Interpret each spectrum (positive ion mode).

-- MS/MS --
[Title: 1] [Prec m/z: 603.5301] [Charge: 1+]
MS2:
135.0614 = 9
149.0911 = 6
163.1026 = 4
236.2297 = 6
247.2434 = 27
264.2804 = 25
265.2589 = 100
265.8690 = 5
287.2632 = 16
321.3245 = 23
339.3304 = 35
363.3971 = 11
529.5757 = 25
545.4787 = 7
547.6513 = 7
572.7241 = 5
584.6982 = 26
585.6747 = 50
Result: Tentative composition C39H71O4+. RT 61.8 min.

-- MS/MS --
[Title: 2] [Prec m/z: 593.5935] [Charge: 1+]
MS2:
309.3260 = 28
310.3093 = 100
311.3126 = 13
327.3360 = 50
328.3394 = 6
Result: [M+H]+ of C38H76N2O2; probably CCCCCCCCCCCCCCCCCC(=O)NCCNC(=O)CCCCCCCCCCCCCCCCC or a near isomer. Likely class: Fatty Acyls. Estimated probability 0.75. RT 62.8 min.
Peaks:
327.3360: C20H43N2O+
310.3093: C20H40NO+
309.3260: C20H41N2+
Possible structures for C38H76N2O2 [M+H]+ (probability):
CCCCCCCCCCCCCCCCCC(=O)NCCNC(=O)CCCCCCCCCCCCCCCCC, p=75%
other, p=25%

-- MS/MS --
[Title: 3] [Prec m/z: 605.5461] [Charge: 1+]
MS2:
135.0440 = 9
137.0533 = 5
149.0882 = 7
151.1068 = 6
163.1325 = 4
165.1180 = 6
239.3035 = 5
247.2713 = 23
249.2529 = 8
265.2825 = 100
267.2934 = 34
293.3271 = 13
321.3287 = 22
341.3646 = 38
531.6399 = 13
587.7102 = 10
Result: Tentative composition C39H73O4+. RT 63.6 min.

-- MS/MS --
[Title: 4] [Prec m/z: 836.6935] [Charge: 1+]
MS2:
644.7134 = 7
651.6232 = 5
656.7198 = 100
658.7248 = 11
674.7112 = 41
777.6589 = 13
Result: The ion is C50H94NO8+. Likely class: Sphingolipids. This scan alone may not settle the call. Estimated probability 0.90. RT 62.8 min.
Peaks:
777.6589: C48H89O7+ (C2H5NO lost)

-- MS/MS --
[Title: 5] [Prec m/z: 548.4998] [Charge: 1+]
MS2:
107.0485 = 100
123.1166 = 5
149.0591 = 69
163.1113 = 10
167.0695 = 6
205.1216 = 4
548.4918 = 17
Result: [M+NH4]+ of C35H62O3; probably Irganox 1076, CCCCCCCCCCCCCCCCCCOC(=O)CCc1cc(C(C)(C)C)c(O)c(C(C)(C)C)c1 or a near isomer. Estimated probability 0.80. RT 62.3 min.
Peaks:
205.1216: C13H17O2+
167.0695: C9H11O3+
163.1113: C11H15O+
149.0591: C9H9O2+
123.1166: C9H15+
107.0485: C7H7O+
Possible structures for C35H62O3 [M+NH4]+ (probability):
Irganox 1076, CCCCCCCCCCCCCCCCCCOC(=O)CCc1cc(C(C)(C)C)c(O)c(C(C)(C)C)c1, p=80%
other, p=20%

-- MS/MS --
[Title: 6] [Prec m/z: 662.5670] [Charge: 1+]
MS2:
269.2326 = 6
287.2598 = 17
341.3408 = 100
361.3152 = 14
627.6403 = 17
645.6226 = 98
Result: Tentative composition C41H76NO5+. This scan alone may not settle the call. RT 61.8 min.

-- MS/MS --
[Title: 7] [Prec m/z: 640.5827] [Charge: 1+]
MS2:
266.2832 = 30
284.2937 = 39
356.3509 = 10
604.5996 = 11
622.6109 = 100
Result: The ion is C39H78NO5+. Much of the strong signal is not assigned to this ion. RT 63.6 min.

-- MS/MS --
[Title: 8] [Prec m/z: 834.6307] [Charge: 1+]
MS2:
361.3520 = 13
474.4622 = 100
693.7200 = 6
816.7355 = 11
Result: The ion is C49H89NO7P+. This scan alone may not settle the call. RT 63.4 min.

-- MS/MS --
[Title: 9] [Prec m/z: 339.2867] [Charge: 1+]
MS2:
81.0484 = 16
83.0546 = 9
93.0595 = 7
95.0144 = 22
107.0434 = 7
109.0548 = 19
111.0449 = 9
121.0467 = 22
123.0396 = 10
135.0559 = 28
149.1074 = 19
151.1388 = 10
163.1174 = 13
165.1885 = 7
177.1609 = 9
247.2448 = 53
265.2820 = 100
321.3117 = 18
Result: The ion is C21H39O3+. This scan alone may not settle the call. Much of the strong signal is not assigned to this ion. RT 63.7 min.

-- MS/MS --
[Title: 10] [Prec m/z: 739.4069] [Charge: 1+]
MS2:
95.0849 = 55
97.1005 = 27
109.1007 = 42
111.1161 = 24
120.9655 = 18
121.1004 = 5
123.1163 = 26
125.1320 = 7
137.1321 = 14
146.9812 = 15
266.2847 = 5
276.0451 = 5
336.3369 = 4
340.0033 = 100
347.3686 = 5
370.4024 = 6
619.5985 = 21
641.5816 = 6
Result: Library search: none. No formula scored well. Fragments with one fitting formula: 137.1321 C10H17+, 125.1320 C9H17+, 123.1163 C9H15+, 121.1004 C9H13+, 111.1161 C8H15+, 109.1007 C8H13+, 97.1005 C7H13+, 95.0849 C7H11+. RT 63.4 min.

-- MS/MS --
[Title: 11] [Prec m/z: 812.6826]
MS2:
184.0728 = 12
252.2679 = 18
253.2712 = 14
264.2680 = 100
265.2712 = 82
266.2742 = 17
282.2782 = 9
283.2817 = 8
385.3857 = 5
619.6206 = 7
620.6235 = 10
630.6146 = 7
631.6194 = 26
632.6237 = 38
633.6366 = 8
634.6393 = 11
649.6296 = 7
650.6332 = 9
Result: A weak lead: PC O-40:1, C48H96NO7P, [M+H-H2O]+. This ion alone may not settle the call. Estimated probability 0.51. RT 62.9 min.
Peaks:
630.6146: C42H80NO2+
282.2782: C18H36NO+
264.2680: C18H34N+
252.2679: C17H34N+
184.0728: C5H15NO4P+

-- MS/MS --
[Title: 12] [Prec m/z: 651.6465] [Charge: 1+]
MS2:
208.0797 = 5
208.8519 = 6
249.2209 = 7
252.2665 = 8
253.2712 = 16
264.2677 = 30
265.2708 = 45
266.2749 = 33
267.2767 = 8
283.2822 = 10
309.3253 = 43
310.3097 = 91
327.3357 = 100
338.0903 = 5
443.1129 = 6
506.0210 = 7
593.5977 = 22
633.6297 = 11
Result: Likely inorganic or metal-containing ion. This scan alone may not settle the call. Estimated probability 0.78. RT 62.8 min.

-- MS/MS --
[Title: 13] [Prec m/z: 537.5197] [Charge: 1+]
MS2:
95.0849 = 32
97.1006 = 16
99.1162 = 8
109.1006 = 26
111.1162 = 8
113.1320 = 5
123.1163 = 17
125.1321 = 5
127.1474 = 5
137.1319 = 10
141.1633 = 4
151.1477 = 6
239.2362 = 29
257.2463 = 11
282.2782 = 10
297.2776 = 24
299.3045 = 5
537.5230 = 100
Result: Tentative composition C35H69O3+. This ion alone may not settle the call. Estimated probability 0.52. RT 63.5 min.
Peaks:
537.5230: C35H69O3+ precursor
297.2776: C19H37O2+
257.2463: C16H33O2+
239.2362: C16H31O+
151.1477: C11H19+
141.1633: C10H21+
137.1319: C10H17+
127.1474: C9H19+
125.1321: C9H17+
123.1163: C9H15+
113.1320: C8H17+
111.1162: C8H15+
109.1006: C8H13+
99.1162: C7H15+
97.1006: C7H13+
95.0849: C7H11+

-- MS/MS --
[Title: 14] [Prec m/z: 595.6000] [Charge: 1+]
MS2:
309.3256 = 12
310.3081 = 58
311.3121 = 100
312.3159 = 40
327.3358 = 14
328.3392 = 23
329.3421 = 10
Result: Tentative composition C38H77N2O2+. The selected precursor is its M+2 isotope peak. RT 62.9 min.

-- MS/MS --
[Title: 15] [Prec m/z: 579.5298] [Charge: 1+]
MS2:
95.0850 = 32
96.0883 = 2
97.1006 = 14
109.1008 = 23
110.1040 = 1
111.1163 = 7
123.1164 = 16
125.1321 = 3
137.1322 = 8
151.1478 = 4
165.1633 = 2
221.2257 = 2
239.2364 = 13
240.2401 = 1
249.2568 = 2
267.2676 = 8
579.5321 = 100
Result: Tentative composition C37H71O4+. RT 63.4 min.
Peaks:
579.5321: C37H71O4+ precursor
267.2676: C18H35O+
249.2568: C18H33+
239.2364: C16H31O+
221.2257: C16H29+
165.1633: C12H21+
151.1478: C11H19+
137.1322: C10H17+
125.1321: C9H17+
123.1164: C9H15+
111.1163: C8H15+
109.1008: C8H13+
97.1006: C7H13+
95.0850: C7H11+

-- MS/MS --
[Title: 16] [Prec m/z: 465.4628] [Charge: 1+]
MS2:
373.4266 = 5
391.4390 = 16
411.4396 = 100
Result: Tentative composition C31H61O2+. This ion alone may not settle the call. Much of the strong signal is not assigned to this ion. RT 62.8 min.

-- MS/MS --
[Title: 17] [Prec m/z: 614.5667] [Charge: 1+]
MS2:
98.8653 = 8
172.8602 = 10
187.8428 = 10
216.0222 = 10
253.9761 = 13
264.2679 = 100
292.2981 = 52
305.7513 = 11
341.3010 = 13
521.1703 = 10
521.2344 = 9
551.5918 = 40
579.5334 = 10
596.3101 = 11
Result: The ion is C37H76NO5+. Likely class: Glycerolipids. This scan alone may not settle the call. Estimated probability 0.95. RT 63.4 min.
Peaks:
579.5334: C37H71O4+ (H2O + NH3 lost)
292.2981: C20H38N+
264.2679: C18H34N+

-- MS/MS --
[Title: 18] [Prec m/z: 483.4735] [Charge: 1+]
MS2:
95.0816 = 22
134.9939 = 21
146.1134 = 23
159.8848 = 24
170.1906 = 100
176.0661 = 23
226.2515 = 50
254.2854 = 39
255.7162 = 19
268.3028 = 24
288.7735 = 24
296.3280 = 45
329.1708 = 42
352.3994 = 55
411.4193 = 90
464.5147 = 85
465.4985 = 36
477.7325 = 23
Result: The ion is C31H63O3+. This scan alone may not settle the call. RT 62.8 min.

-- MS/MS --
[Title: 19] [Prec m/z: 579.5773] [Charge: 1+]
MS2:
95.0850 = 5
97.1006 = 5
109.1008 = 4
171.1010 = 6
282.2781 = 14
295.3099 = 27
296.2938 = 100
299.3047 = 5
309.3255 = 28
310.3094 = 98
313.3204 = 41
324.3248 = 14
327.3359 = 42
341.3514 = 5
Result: [M+H]+ of C37H74N2O2; probably N-[2-(heptadecanoylamino)ethyl]octadecanamide, CCCCCCCCCCCCCCCCCC(=O)NCCNC(=O)CCCCCCCCCCCCCCCC or a near isomer. Likely class: Fatty Acyls. Estimated probability 0.74. RT 61.9 min.
Peaks:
341.3514: C21H45N2O+
327.3359: C20H43N2O+
324.3248: C21H42NO+
313.3204: C19H41N2O+
310.3094: C20H40NO+
309.3255: C20H41N2+
299.3047: C18H39N2O+
296.2938: C19H38NO+
295.3099: C19H39N2+
282.2781: C18H36NO+
109.1008: C8H13+
97.1006: C7H13+
95.0850: C7H11+
Possible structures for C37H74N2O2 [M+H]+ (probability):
N-[2-(heptadecanoylamino)ethyl]octadecanamide, CCCCCCCCCCCCCCCCCC(=O)NCCNC(=O)CCCCCCCCCCCCCCCC, p=74%
other, p=26%

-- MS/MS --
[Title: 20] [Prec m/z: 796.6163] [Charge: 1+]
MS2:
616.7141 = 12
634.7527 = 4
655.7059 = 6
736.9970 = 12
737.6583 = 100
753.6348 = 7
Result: Tentative composition C44H88NNaO7P+. This scan alone may not settle the call. Much of the strong signal is not assigned to this ion. RT 62.1 min.

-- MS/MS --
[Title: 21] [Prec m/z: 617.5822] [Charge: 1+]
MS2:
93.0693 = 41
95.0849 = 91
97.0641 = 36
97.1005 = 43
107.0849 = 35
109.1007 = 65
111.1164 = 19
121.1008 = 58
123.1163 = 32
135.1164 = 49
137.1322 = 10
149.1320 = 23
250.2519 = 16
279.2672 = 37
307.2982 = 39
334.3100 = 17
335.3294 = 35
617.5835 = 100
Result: Tentative composition C41H77O3+. This scan alone may not settle the call. Estimated probability 0.76. RT 63.2 min.
Peaks:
617.5835: C41H77O3+ precursor
335.3294: C23H43O+
307.2982: C21H39O+
279.2672: C19H35O+
149.1320: C11H17+
137.1322: C10H17+
135.1164: C10H15+
123.1163: C9H15+
121.1008: C9H13+
111.1164: C8H15+
109.1007: C8H13+
107.0849: C8H11+
97.1005: C7H13+
97.0641: C6H9O+
95.0849: C7H11+
93.0693: C7H9+

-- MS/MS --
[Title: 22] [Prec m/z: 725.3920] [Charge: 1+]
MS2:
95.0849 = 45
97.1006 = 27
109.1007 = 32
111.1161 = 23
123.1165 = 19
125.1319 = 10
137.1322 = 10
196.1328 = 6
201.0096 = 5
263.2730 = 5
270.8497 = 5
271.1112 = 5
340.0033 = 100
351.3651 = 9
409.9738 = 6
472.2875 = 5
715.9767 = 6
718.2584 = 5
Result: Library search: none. No formula scored well. Fragments with one fitting formula: 137.1322 C10H17+, 125.1319 C9H17+, 123.1165 C9H15+, 111.1161 C8H15+, 109.1007 C8H13+, 97.1006 C7H13+, 95.0849 C7H11+. RT 62.4 min.

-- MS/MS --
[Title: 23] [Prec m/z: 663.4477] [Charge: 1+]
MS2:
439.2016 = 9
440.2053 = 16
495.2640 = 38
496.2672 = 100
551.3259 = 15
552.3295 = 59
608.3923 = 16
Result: [M+H]+ of C42H63O4P, probably Tris(2,4-di-tert-butylphenyl)phosphate, CC(C)(C)c1ccc(OP(=O)(Oc2ccc(C(C)(C)C)cc2C(C)(C)C)Oc2ccc(C(C)(C)C)cc2C(C)(C)C)c(C(C)(C)C)c1. Much of the strong signal is not assigned to this ion. RT 62.4 min.

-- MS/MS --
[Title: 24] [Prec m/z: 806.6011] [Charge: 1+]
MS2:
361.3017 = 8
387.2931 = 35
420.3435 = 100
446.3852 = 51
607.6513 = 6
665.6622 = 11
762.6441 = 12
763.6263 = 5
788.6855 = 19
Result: Tentative composition C47H85NO7P+. RT 61.9 min.

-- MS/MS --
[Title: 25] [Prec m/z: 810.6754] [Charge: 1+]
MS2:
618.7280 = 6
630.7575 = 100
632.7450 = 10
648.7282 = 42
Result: The ion is C48H92NO8+. This scan alone may not settle the call. Much of the strong signal is not assigned to this ion. RT 62.8 min.

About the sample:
Organism: Homo sapiens
Instrument: LTQ Orbitrap Velos
Study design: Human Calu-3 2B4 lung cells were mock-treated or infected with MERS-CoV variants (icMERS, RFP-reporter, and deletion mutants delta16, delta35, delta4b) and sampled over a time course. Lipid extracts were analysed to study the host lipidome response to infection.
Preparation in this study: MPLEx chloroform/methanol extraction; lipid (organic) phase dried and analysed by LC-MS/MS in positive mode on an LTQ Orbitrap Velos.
Sample: time: 7 hours; material: Calu-3 2B4 cells; method: lipidomics, positive mode; treatment: MERS-CoV expressing RFP infection
Project: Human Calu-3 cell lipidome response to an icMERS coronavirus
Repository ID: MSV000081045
